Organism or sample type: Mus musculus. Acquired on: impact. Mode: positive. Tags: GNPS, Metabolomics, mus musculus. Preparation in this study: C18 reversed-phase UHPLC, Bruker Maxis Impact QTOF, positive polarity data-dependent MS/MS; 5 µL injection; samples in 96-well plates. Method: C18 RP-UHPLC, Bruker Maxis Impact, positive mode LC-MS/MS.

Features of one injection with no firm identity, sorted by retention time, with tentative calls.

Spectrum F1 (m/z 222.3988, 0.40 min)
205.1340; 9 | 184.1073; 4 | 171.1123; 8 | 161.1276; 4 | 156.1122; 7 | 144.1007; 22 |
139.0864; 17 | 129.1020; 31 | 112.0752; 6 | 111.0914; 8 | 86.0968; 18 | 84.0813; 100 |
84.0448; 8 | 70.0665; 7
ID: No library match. No formula scored well.

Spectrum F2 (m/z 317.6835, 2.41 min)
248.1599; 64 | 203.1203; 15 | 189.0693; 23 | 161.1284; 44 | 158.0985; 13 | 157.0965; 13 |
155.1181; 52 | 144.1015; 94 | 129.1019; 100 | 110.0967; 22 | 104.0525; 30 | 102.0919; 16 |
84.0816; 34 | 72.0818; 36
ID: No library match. No formula scored well. By mass alone: 110.0967 C7H12N+, 102.0919 C5H12NO+.

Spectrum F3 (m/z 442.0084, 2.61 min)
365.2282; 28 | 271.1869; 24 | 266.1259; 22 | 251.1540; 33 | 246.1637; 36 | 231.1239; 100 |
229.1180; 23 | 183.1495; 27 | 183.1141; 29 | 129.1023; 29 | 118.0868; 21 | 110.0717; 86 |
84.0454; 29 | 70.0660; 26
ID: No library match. No formula scored well. By mass alone: 118.0868 C5H12NO2+.

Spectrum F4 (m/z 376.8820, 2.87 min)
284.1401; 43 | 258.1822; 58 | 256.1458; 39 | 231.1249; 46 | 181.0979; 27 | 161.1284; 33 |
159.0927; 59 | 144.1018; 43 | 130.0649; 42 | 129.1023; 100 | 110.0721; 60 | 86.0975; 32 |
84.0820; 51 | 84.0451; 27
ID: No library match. No formula scored well. By mass alone: 144.1018 C7H14NO2+, 130.0649 C9H8N+, 84.0451 C4H6NO+. Commonly read as 130.0649 (indole methylene), 84.0451 (glutamate or glutamine fragment), though other structures fit.

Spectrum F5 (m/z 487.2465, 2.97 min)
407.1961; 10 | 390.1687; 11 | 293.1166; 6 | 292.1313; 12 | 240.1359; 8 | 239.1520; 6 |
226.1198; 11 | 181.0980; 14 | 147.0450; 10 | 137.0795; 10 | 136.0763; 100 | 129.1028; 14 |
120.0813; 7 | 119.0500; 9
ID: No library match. No formula scored well. By mass alone: 136.0763 C8H10NO+. Commonly read as 136.0763 (tyrosine immonium), though other structures fit.

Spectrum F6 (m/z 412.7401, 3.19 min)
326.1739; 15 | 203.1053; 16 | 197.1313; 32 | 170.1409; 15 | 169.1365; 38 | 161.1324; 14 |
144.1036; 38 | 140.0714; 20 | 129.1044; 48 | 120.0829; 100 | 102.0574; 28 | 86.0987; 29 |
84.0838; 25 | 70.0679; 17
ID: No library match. No formula scored well. By mass alone: 161.1324 C12H17+.

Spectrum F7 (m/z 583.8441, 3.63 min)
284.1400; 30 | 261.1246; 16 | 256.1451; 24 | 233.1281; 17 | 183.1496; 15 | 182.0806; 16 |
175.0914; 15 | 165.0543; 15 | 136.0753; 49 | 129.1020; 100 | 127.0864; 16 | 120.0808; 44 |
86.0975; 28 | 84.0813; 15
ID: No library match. No formula scored well. By mass alone: 84.0813 C5H10N+. Commonly read as 84.0813 (lysine or pipecolate immonium), though other structures fit.

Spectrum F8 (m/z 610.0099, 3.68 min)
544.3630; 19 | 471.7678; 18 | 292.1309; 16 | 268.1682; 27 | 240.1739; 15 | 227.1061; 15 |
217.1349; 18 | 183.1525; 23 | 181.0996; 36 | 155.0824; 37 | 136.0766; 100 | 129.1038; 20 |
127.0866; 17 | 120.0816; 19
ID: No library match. No formula scored well. By mass alone: 127.0866 C6H11N2O+.

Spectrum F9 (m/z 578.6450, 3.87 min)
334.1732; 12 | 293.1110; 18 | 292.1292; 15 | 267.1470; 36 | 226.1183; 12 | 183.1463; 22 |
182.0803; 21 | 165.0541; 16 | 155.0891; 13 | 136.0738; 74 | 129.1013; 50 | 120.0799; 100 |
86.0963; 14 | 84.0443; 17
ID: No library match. No formula scored well. By mass alone: 86.0963 C5H12N+, 84.0443 C4H6NO+. Commonly read as 84.0443 (glutamate or glutamine fragment), though other structures fit.

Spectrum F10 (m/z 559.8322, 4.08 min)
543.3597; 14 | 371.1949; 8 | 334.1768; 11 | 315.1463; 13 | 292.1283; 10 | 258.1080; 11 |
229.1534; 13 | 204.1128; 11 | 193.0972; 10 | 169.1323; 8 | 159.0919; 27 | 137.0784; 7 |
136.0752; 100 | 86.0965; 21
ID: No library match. No formula scored well. By mass alone: 86.0965 C5H12N+. Commonly read as 86.0965 (leucine or isoleucine immonium), though other structures fit.

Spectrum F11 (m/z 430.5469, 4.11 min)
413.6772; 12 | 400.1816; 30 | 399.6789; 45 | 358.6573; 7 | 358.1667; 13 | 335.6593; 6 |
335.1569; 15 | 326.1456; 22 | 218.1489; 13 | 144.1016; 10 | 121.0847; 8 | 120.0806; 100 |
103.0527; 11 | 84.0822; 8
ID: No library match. No formula scored well.

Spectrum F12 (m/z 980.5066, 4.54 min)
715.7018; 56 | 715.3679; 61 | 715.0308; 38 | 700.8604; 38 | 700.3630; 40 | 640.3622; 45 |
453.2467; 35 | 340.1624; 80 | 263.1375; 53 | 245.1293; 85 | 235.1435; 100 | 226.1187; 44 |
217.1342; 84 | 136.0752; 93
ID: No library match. No formula scored well.
